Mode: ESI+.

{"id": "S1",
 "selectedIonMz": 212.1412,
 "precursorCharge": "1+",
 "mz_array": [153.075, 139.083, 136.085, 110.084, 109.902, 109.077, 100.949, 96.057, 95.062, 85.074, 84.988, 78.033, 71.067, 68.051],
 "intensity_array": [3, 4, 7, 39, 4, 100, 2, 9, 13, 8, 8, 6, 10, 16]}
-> By mass alone: 109.077 C6H9N2+, 95.062 C5H7N2+. tR 16 s.

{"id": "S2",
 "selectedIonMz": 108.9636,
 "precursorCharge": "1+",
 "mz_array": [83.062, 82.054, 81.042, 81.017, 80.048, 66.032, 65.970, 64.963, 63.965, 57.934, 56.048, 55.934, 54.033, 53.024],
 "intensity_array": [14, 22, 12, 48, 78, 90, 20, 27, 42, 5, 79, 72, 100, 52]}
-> Likely inorganic or metal-containing ion. A better scan would help confirm this. tR 15 s.

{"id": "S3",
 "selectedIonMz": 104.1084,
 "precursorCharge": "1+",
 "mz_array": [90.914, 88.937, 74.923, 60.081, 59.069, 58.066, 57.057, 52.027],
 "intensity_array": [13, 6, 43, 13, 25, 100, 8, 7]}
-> By mass alone: 60.081 C3H10N+, 58.066 C3H8N+. tR 17 s.

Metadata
Source given for the study: Marine sponges, algae and tunicates
Study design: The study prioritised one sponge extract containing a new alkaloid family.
Material: marine sponge n-BuOH extract
Extract: n-BuOH partition of EtOH extract
Method: UPLC-QTOF MS/MS, Agilent 6545
Dataset: Marine Specimens Lab
